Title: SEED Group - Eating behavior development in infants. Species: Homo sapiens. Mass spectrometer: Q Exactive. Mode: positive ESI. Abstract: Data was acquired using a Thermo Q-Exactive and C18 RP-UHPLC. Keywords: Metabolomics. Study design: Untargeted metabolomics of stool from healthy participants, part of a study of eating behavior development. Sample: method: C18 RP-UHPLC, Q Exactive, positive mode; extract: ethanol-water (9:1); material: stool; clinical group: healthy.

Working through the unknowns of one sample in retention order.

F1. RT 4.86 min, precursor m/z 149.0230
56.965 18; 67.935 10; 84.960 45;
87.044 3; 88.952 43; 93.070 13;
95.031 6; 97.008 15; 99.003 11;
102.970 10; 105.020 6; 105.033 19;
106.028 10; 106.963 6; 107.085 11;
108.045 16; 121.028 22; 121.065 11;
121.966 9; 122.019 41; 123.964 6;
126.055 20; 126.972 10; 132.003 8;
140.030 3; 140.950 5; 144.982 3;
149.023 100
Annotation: The ion is C8H5O3+. A better scan would help confirm this. Much of the strong signal is not assigned to this ion.

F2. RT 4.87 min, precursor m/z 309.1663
57.034 3 C3H5O+; 67.054 4 C5H7+; 71.049 3 C4H7O+;
79.054 3 C6H7+; 81.070 5 C6H9+; 83.010 2 C2H4NaO2+;
83.086 2 C6H11+; 85.065 5 C5H9O+; 93.070 3 C7H9+;
97.101 2 C7H13+; 107.085 20 C8H11+; 109.101 3 C8H13+;
116.986 2; 121.101 3 C9H13+; 125.096 20 C8H13O+;
149.133 7 C11H17+; 167.143 10 C11H19O+; 189.089 3 C10H14NaO2+;
189.125 3 C11H18NaO+; 227.127 3 C12H19O4+; 249.109 24 C12H18NaO4+;
249.146 50 C13H22NaO3+; 250.113 2; 250.149 3;
258.937 3; 268.922 4; 286.932 18;
309.166 100 C15H26NaO5+ (precursor)
Annotation: Ion formula probably C15H26NaO5+. A better scan would help confirm this.

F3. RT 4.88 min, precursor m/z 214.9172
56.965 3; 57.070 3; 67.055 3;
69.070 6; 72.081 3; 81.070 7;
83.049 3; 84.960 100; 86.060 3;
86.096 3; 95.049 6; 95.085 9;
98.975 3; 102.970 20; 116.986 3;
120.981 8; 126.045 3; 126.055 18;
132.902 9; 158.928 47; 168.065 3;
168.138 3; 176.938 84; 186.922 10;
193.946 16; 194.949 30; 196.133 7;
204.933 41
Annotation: Reads as inorganic or metal-containing ion.

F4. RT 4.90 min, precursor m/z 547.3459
51.987 1; 67.072 1; 69.070 1 C5H9+;
70.099 1; 71.049 1 C4H7O+; 73.029 2 C3H5O2+;
74.947 1; 79.055 2 C6H7+; 81.070 2 C6H9+;
87.044 2 C4H7O2+; 89.059 17 C4H9O2+; 93.070 1 C7H9+;
108.104 1; 109.101 1 C8H13+; 119.086 1 C9H11+;
131.086 1 C10H11+; 133.086 6; 145.101 1 C11H13+;
147.828 1; 177.112 1 C8H17O4+; 178.878 1;
185.132 1 C14H17+; 231.138 2 C15H19O2+; 422.031 1;
501.076 7; 534.902 1; 547.345 100 C26H52NaO10+ (precursor)
Annotation: Ion C26H52NaO10+, likely [M+Na]+ of C26H52O10; structure open. Another ion of the same compound would help confirm this.

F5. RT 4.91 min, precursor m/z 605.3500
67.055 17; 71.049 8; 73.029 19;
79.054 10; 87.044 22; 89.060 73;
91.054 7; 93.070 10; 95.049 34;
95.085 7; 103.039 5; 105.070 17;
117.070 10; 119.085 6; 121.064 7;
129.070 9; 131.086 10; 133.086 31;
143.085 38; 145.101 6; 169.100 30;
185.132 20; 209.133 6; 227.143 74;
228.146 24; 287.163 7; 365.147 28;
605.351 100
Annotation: Low-mass fragments fit 169.100 C13H13+, 145.101 C11H13+, 143.085 C11H11+, 131.086 C10H11+, 129.070 C10H9+, 119.085 C9H11+, 117.070 C9H9+, 105.070 C8H9+, 103.039 C4H7O3+, 95.085 C7H11+, 95.049 C6H7O+, 93.070 C7H9+, 91.054 C7H7+, 89.060 C4H9O2+, 87.044 C4H7O2+, 79.054 C6H7+, 73.029 C3H5O2+, 71.049 C4H7O+, 67.055 C5H7+. Often a marker: 89.060 (polyethylene glycol unit); isomers are possible.

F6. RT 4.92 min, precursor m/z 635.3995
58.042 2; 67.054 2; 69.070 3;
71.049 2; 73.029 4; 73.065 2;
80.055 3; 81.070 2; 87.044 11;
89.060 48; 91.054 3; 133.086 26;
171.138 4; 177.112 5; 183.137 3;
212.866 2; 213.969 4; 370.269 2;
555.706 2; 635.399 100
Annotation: Candidate ion formulas, none certain: C32H59O12+ 0.68. If right, neutral C32H58O12, [M+H]+. Assuming C32H59O12+: fragment formulas: 183.137 C11H19O2+, 177.112 C8H17O4+, 171.138 C10H19O2+, 91.054 C7H7+, 89.060 C4H9O2+, 87.044 C4H7O2+, 81.070 C6H9+, 73.065 C4H9O+, 73.029 C3H5O2+, 71.049 C4H7O+, 69.070 C5H9+, 67.054 C5H7+.

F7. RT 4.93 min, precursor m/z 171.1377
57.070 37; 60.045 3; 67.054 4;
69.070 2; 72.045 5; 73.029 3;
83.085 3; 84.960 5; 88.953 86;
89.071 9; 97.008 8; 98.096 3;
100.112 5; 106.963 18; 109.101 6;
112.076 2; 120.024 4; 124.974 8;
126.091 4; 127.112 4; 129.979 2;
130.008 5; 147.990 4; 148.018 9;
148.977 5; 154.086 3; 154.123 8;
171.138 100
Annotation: The ion is C10H19O2+.

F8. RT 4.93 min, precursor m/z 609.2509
79.054 12 C6H7+; 81.070 22 C6H9+; 87.044 28 C4H7O2+;
89.060 81 C4H9O2+; 91.054 21 C7H7+; 93.070 20 C7H9+;
95.049 26 C6H7O+; 105.070 32 C8H9+; 117.070 26 C9H9+;
119.085 24 C9H11+; 128.062 24 C10H8+•; 129.070 29 C10H9+;
131.085 28 C10H11+; 133.086 43; 141.070 22 C11H9+;
143.085 77 C11H11+; 157.101 11 C12H13+; 169.101 41 C13H13+;
177.112 11 C8H17O4+; 183.117 11 C14H15+; 185.133 11 C14H17+;
227.143 74 C16H19O+; 287.163 20 C18H23O3+; 369.168 23 C20H26NaO5+;
429.188 24 C22H30NaO7+; 489.208 47 C24H34NaO9+; 549.231 75 C26H38NaO11+;
609.250 100 C28H42NaO13+ (precursor)
Annotation: Ion C28H42NaO13+, likely [M+Na]+ of C28H42O13; structure open.

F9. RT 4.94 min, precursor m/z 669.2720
67.055 20 C5H7+; 79.054 18 C6H7+; 81.070 18 C6H9+;
83.049 12 C5H7O+; 87.044 13 C4H7O2+; 89.060 32 C4H9O2+;
91.054 17 C7H7+; 93.070 16 C7H9+; 95.049 47 C6H7O+;
105.070 22 C8H9+; 117.070 21 C9H9+; 119.085 15 C9H11+;
129.070 18 C10H9+; 131.086 20 C10H11+; 133.086 15;
141.070 33 C11H9+; 143.086 28 C11H11+; 145.101 12 C11H13+;
154.078 14 C12H10+•; 167.085 15 C13H11+; 169.101 100 C13H13+;
185.132 17 C14H17+; 227.143 61 C16H19O+; 429.187 14 C22H30NaO7+;
489.209 17 C24H34NaO9+; 549.230 17 C26H38NaO11+; 609.250 33 C28H42NaO13+;
669.274 34 C30H46NaO15+ (precursor)
Annotation: Ion formula probably C30H46NaO15+. Another ion of the same compound would help confirm this.

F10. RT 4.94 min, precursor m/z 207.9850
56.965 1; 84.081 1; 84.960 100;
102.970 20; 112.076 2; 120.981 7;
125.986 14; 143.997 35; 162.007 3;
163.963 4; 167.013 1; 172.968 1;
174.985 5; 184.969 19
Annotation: Reads as inorganic or metal-containing ion.

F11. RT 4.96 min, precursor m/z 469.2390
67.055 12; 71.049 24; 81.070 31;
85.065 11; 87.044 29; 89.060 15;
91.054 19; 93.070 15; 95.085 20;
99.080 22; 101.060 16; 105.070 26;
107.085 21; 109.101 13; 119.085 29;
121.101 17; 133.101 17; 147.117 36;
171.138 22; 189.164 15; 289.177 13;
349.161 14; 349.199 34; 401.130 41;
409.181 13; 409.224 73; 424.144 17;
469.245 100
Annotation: Precursor loses C6H12O6 to 289.177. Low-mass fragments fit 147.117 C11H15+, 121.101 C9H13+, 119.085 C9H11+, 109.101 C8H13+, 107.085 C8H11+, 105.070 C8H9+, 101.060 C5H9O2+, 99.080 C6H11O+, 95.085 C7H11+, 93.070 C7H9+, 91.054 C7H7+, 89.060 C4H9O2+, 87.044 C4H7O2+, 85.065 C5H9O+, 81.070 C6H9+, 71.049 C4H7O+, 67.055 C5H7+. Often a marker: 91.054 (benzyl or tropylium), 89.060 (polyethylene glycol unit); isomers are possible.

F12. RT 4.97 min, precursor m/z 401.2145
67.054 11 C5H7+; 69.070 24 C5H9+; 73.029 10 C3H5O2+;
79.055 10 C6H7+; 81.070 29 C6H9+; 85.065 10 C5H9O+;
89.060 41 C4H9O2+; 91.054 11 C7H7+; 93.070 14 C7H9+;
95.086 28 C7H11+; 105.070 13 C8H9+; 107.086 13 C8H11+;
119.086 31 C9H11+; 120.966 10; 121.101 28 C9H13+;
133.086 26; 133.101 11; 135.003 10;
147.081 10 C10H11O+; 161.133 64 C12H17+; 185.134 10;
203.143 36 C14H19O+; 204.933 13; 221.154 30;
232.927 86; 250.939 41; 396.169 12;
401.213 100 C18H34NaO8+ (precursor)
Annotation: Ion C18H34NaO8+, likely [M+Na]+ of C18H34O8; structure open. A better scan would help confirm this.
Candidates for C18H34O8 [M+Na]+, with the chance of each: CCCCCCCC(=O)OCCOCCOCCOCCOCC(=O)O: 0.25 | CCCCC(CC)C(=O)OCCOCCOCCOCCOCC(=O)O: 0.04 | other: 0.71

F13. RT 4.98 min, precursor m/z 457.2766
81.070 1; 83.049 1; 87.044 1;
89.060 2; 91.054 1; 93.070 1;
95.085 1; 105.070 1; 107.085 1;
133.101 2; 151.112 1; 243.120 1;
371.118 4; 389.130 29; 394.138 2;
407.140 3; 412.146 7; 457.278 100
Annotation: Ion formula probably C22H42NaO8+. Another ion of the same compound would help confirm this.

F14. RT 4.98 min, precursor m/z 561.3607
50.908 1; 55.055 1 C4H7+; 59.050 2 C3H7O+;
67.055 1 C5H7+; 71.049 1 C4H7O+; 73.029 1 C3H5O2+;
81.070 2 C6H9+; 87.044 2 C4H7O2+; 89.060 10 C4H9O2+;
91.054 1 C7H7+; 95.086 2 C7H11+; 103.039 1 C4H7O3+;
107.085 1 C8H11+; 117.092 1 C6H13O2+; 133.086 6;
135.889 1; 183.014 1 C4H7O8+; 222.112 1;
561.363 100 C27H54NaO10+ (precursor)
Annotation: Ion C27H54NaO10+, likely [M+Na]+ of C27H54O10; structure open. Class: Organooxygen compounds. Another ion of the same compound would help confirm this.

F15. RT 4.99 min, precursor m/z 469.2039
67.055 11 C5H7+; 71.049 19 C4H7O+; 79.054 11 C6H7+;
81.070 25 C6H9+; 85.065 11 C5H9O+; 87.044 10 C4H7O2+;
89.060 8 C4H9O2+; 91.054 35 C7H7+; 93.070 16 C7H9+;
95.086 11 C7H11+; 105.070 55 C8H9+; 107.085 10 C8H11+;
115.075 12 C6H11O2+; 119.086 46 C9H11+; 133.101 8;
147.117 100 C11H15+; 148.120 9; 169.122 11 C10H17O2+;
171.138 22 C10H19O2+; 229.119 10 C13H18NaO2+; 289.140 22 C15H22NaO4+;
289.177 9 C16H26NaO3+; 349.162 40 C17H26NaO6+; 349.199 15 C18H30NaO5+;
401.130 33; 409.177 71; 409.222 16;
424.147 11
Annotation: Ion C21H34NaO10+, likely [M+Na]+ of C21H34O10; structure open. Class: Carboxylic acids and derivatives.

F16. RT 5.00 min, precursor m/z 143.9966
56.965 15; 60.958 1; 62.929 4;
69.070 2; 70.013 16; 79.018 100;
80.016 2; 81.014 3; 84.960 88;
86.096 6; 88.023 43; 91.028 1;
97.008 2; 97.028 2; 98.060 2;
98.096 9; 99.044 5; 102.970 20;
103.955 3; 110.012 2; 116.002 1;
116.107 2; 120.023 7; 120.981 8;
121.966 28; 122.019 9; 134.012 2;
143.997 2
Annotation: Low-mass fragments fit 79.018 C5H3O+.

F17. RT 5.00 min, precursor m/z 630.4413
55.055 4; 67.054 4 C5H7+; 69.070 2;
71.049 2; 73.028 5 C3H5O2+; 79.054 3;
81.070 10 C6H9+; 83.086 4 C6H11+; 87.044 10 C4H7O2+;
89.060 51 C4H9O2+; 90.063 2; 93.070 2;
95.085 13 C7H11+; 99.044 2; 107.085 2;
109.101 5 C8H13+; 119.085 2; 121.101 7 C9H13+;
133.086 31; 161.132 3; 163.147 4 C12H19+;
177.112 9 C8H17O4+; 225.185 91 C14H25O2+; 226.189 5;
241.179 100 C14H25O3+; 242.183 89; 243.184 15;
447.349 2
Annotation: Ion formula probably C30H64NO12+. A better scan would help confirm this.

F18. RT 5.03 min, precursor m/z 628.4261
69.070 1; 73.029 3; 81.070 3;
83.086 3; 87.044 4 C4H7O2+; 89.060 21 C4H9O2+;
95.085 7 C7H11+; 109.101 3; 119.085 1;
121.101 1; 133.086 13; 151.148 2;
161.133 2; 177.112 3; 215.164 1;
241.180 100 C14H25O3+; 242.183 7; 447.349 2
Annotation: Ion C30H62NO12+, likely [M+NH4]+ of C30H58O12; structure open.

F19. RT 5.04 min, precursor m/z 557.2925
55.055 3 C4H7+; 57.034 5 C3H5O+; 59.049 37 C3H7O+;
67.055 7 C5H7+; 69.070 4 C5H9+; 73.029 8 C3H5O2+;
81.070 7 C6H9+; 87.044 26 C4H7O2+; 89.060 57 C4H9O2+;
93.070 4 C7H9+; 95.086 12 C7H11+; 97.065 21 C6H9O+;
99.044 5 C5H7O2+; 103.039 4 C4H7O3+; 109.101 4 C8H13+;
115.075 61 C6H11O2+; 117.091 14 C6H13O2+; 119.085 4 C9H11+;
133.086 24; 143.106 5 C8H15O2+; 169.122 18 C10H17O2+;
171.138 35 C10H19O2+; 175.134 4; 177.112 6 C8H17O4+;
215.128 5 C11H19O4+; 225.185 23 C14H25O2+; 557.292 100 C26H46NaO11+ (precursor)
Annotation: Ion formula probably C26H46NaO11+. Another ion of the same compound would help confirm this.
